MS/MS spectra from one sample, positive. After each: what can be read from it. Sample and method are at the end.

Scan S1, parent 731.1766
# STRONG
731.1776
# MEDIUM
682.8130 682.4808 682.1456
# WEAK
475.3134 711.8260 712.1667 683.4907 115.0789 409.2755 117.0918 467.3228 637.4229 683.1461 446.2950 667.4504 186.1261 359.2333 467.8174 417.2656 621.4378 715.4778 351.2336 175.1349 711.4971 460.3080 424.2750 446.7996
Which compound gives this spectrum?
Tentative composition C32H36NaO18+. A better scan would help confirm this. tR 10.7 min.

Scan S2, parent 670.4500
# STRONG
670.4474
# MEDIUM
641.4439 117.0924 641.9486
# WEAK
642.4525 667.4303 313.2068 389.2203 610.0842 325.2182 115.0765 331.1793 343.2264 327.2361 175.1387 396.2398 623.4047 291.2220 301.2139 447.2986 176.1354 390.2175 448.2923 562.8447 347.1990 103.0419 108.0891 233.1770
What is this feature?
Precursor loses CO to 642.4525. By mass alone: 115.0765 C6H11O2+. No confident formula. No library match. tR 8.4 min.

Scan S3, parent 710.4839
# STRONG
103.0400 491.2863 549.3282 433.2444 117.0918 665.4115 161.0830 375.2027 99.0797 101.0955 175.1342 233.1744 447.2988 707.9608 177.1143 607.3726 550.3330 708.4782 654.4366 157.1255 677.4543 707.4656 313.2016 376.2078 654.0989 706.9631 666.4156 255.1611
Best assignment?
By mass alone: 117.0918 C6H13O2+. Tentative formulas, best first: C39H68NO10+ (score 0.15, explains 88%). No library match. tR 8.5 min.

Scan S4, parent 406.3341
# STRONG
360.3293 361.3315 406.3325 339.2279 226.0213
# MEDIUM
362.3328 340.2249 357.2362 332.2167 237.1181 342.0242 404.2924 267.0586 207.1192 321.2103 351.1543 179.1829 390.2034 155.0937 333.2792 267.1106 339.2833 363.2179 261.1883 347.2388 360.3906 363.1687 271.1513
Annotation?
The ion is C25H44NO3+. A better scan would help confirm this. Some main peaks are unassigned, so the spectrum may be mixed. tR 8.5 min.

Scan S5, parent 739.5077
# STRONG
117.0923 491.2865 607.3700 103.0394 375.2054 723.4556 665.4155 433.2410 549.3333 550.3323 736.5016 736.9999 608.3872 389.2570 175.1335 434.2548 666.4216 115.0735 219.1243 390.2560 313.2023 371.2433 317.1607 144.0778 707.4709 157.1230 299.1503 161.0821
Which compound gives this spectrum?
By mass alone: 157.1230 C9H17O2+, 117.0923 C6H13O2+. No confident formula. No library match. tR 8.7 min.

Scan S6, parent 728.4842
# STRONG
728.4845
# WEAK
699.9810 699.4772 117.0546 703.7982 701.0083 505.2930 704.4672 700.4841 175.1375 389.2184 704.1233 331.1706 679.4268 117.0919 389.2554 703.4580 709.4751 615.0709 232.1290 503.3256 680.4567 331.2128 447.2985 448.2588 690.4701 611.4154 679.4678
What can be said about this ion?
Precursor loses CO to 700.4841. By mass alone: 117.0919 C6H13O2+, 117.0546 C5H9O3+. No confident formula. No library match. tR 8.8 min.

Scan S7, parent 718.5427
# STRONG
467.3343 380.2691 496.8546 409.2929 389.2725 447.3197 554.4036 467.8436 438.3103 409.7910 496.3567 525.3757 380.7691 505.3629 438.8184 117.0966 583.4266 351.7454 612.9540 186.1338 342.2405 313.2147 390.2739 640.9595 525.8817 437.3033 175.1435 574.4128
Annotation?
Tentative composition C39H77NO8P+. A better scan would help confirm this. tR 11.5 min.

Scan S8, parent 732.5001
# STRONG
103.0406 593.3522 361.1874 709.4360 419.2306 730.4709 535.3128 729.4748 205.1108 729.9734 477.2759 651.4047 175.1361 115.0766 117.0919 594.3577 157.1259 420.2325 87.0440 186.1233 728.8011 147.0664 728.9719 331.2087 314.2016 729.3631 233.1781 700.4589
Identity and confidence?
By mass alone: 117.0919 C6H13O2+, 115.0766 C6H11O2+, 87.0440 C4H7O2+. No confident formula. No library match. tR 8.5 min.

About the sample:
Organism: Mus musculus
Acquired on: maXis
Treatment stage: Treatment
Time: day of treatment: d4
Treatment: 2FL in drinking water
Method: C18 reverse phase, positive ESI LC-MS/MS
Material: feces
Tags: Metabolomics
Repository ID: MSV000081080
